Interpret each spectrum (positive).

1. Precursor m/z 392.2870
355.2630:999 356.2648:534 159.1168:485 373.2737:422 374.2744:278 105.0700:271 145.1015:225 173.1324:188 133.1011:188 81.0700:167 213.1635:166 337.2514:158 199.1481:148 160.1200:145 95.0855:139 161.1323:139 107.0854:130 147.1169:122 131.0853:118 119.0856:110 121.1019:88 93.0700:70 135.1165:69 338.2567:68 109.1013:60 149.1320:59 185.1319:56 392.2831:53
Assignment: [M+H]+ of C24H38O4; probably 12-Ketolithocholic acid, CC(CCC(=O)O)C1CCC2C3CCC4CC(O)CCC4(C)C3CC(=O)C12C or a near isomer. The selected precursor is its M+1 isotope peak. Confidence 0.78. tR 5.3 min.

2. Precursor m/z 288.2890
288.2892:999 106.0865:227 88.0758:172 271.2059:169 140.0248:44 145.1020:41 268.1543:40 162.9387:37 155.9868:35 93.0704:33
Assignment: The ion is C17H38NO2+. Confidence 0.98. tR 5.3 min.
Candidates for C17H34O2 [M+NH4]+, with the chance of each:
  FA 17:0, CCCCCCCCCCCCCCCCC(=O)O, p=30%
  Methyl hexadecanoate, CCCCCCCCCCCCCCCC(=O)OC, p=15%
  other, p=55%
Annotated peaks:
  288.2892 C17H38NO2+ (precursor)
  106.0865 C4H12NO2+ (loss of C13H26)
  93.0704 C7H9+ (loss of C10H29NO2)
  88.0758 C4H10NO+

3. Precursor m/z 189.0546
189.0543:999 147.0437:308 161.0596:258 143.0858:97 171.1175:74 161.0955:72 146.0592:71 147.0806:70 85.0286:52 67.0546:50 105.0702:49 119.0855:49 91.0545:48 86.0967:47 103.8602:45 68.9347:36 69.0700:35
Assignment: Losses from the precursor: CO to 161.0596, C2H2O to 147.0437. Small ions: 91.0545 C7H7+, 67.0546 C5H7+. tR 3.3 min.

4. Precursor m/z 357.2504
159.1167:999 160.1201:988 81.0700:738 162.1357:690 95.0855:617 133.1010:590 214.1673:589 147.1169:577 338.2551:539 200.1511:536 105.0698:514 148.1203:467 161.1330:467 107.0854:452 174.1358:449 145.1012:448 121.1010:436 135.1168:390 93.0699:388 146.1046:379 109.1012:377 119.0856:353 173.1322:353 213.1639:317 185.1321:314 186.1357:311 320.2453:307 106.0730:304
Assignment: Small ions: 173.1322 C13H17+, 161.1330 C12H17+, 159.1167 C12H15+, 147.1169 C11H15+, 145.1012 C11H13+, 135.1168 C10H15+, 133.1010 C10H13+, 121.1010 C9H13+, 119.0856 C9H11+, 109.1012 C8H13+, 107.0854 C8H11+, 105.0698 C8H9+, 95.0855 C7H11+, 93.0699 C7H9+, 81.0700 C6H9+. tR 4.5 min.

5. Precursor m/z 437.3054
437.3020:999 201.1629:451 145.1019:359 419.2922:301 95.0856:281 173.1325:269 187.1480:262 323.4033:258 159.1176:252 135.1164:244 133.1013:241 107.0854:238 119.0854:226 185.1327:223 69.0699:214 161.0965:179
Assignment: Ion formula probably C29H41O3+. Confidence 0.75. tR 5.5 min.
Annotated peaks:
  437.3020 C29H41O3+ (precursor)
  201.1629 C15H21+
  187.1480 C14H19+
  185.1327 C14H17+
  173.1325 C13H17+
  161.0965 C11H13O+
  159.1176 C12H15+
  145.1019 C11H13+
  135.1164 C10H15+
  133.1013 C10H13+
  119.0854 C9H11+
  107.0854 C8H11+
  95.0856 C7H11+
  69.0699 C5H9+

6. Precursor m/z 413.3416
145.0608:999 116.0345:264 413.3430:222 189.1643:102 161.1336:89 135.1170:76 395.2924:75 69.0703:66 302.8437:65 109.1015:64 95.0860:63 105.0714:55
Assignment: The ion is C28H45O2+. A better scan would help confirm this. Some main peaks are unassigned, so the spectrum may be mixed. tR 6.3 min.

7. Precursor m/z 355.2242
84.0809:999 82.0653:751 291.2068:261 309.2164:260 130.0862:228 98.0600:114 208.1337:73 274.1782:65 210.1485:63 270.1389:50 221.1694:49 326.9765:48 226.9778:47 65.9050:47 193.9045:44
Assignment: Small ions: 130.0862 C6H12NO2+, 98.0600 C5H8NO+, 84.0809 C5H10N+, 82.0653 C5H8N+. tR 3.4 min.

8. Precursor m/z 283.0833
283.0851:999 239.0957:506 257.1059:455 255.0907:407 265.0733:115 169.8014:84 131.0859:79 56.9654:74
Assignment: Losses from the precursor: H2O to 265.0733. Small ions: 131.0859 C10H11+. tR 3.5 min.

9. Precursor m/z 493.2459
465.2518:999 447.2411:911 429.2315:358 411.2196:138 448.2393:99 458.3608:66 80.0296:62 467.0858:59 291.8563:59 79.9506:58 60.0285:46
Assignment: Formula candidates: C26H38ClN2O5+ 0.21. Losses from the precursor: CO to 465.2518, CH2O2 to 447.2411, CH2O2 + H2O to 429.2315. tR 4.5 min.

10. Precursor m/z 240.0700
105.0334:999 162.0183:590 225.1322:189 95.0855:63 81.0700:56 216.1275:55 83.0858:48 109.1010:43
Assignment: Small ions: 95.0855 C7H11+, 81.0700 C6H9+. tR 5.2 min.

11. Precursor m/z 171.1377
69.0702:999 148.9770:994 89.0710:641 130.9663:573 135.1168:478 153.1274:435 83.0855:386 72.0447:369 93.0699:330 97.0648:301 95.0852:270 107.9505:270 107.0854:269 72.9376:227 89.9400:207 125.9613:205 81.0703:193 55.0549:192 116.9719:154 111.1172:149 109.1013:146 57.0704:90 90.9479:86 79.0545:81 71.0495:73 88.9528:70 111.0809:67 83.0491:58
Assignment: A weak lead: FA 10:1, C10H18O2, [M+H]+. Confidence 0.52. tR 7.0 min.
Annotated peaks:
  153.1274 C10H17O+ (loss of H2O)
  135.1168 C10H15+ (loss of 2 H2O)
  111.1172 C8H15+ (loss of C2H4O2)
  111.0809 C7H11O+ (loss of C3H8O)
  109.1013 C8H13+ (loss of C2H6O2)
  107.0854 C8H11+ (loss of C2H8O2)
  97.0648 C6H9O+ (loss of C4H10O)
  95.0852 C7H11+ (loss of C3H8O2)
  93.0699 C7H9+ (loss of C3H10O2)
  83.0855 C6H11+ (loss of C4H8O2)
  83.0491 C5H7O+ (loss of C5H12O)
  81.0703 C6H9+ (loss of C4H10O2)
  79.0545 C6H7+ (loss of C4H12O2)
  71.0495 C4H7O+ (loss of C6H12O)
  69.0702 C5H9+ (loss of C5H10O2)
  57.0704 C4H9+ (loss of C6H10O2)
  55.0549 C4H7+ (loss of C6H12O2)

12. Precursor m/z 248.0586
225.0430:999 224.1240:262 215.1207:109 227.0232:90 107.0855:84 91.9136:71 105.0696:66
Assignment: Likely siloxane background ion. A better scan would help confirm this. Confidence 0.93. tR 4.7 min.

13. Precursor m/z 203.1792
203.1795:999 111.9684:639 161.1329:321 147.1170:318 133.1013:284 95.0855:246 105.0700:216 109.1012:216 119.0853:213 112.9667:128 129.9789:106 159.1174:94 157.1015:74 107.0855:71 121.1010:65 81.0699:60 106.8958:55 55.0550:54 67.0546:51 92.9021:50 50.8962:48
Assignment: The ion is C15H23+. Confidence 1.00. tR 7.0 min.
Annotated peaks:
  203.1795 C15H23+ (precursor)
  161.1329 C12H17+ (loss of C3H6)
  159.1174 C12H15+ (loss of C3H8)
  147.1170 C11H15+ (loss of C4H8)
  133.1013 C10H13+ (loss of C5H10)
  121.1010 C9H13+ (loss of C6H10)
  119.0853 C9H11+ (loss of C6H12)
  109.1012 C8H13+ (loss of C7H10)
  107.0855 C8H11+ (loss of C7H12)
  105.0700 C8H9+ (loss of C7H14)
  95.0855 C7H11+ (loss of C8H12)
  81.0699 C6H9+ (loss of C9H14)
  67.0546 C5H7+ (loss of C10H16)
  55.0550 C4H7+ (loss of C11H16)

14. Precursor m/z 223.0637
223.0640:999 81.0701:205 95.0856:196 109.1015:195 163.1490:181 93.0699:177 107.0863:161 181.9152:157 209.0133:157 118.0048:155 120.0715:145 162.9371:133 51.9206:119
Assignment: Likely inorganic or metal-containing ion. A better scan would help confirm this. Confidence 0.75. tR 6.7 min.

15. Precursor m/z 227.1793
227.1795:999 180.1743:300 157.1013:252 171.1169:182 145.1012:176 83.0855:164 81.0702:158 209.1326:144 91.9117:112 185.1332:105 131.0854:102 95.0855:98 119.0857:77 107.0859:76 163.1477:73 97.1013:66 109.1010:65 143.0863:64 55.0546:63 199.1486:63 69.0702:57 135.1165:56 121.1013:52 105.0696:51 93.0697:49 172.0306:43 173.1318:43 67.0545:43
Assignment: Ion formula probably C17H23+. Confidence 0.70. tR 4.3 min.
Annotated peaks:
  227.1795 C17H23+ (precursor)
  199.1486 C15H19+ (loss of C2H4)
  185.1332 C14H17+ (loss of C3H6)
  173.1318 C13H17+ (loss of C4H6)
  171.1169 C13H15+ (loss of C4H8)
  163.1477 C12H19+ (loss of C5H4)
  157.1013 C12H13+ (loss of C5H10)
  145.1012 C11H13+ (loss of C6H10)
  143.0863 C11H11+ (loss of C6H12)
  135.1165 C10H15+ (loss of C7H8)
  131.0854 C10H11+ (loss of C7H12)
  121.1013 C9H13+ (loss of C8H10)
  119.0857 C9H11+ (loss of C8H12)
  109.1010 C8H13+ (loss of C9H10)
  107.0859 C8H11+ (loss of C9H12)
  105.0696 C8H9+ (loss of C9H14)
  97.1013 C7H13+ (loss of C10H10)
  95.0855 C7H11+ (loss of C10H12)
  93.0697 C7H9+ (loss of C10H14)
  83.0855 C6H11+ (loss of C11H12)
  81.0702 C6H9+ (loss of C11H14)
  69.0702 C5H9+ (loss of C12H14)
  67.0545 C5H7+ (loss of C12H16)
  55.0546 C4H7+ (loss of C13H16)

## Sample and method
Organism or sample type: Mus musculus
Acquired on: Q Exactive
Latitude and longitude as deposited: 42.06 N, 87.67 W
Extract: methanol-water (1:1)
Method: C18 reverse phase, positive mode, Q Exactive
Sleep: ad libitum
Treatment: MV
Strain: C57BL/6N
Time: pre sleep deprivation
Material: stool
Dataset: ONR Primary - Stool
Keywords: sleep, GNPS, ONR, Stool, Metabolomics
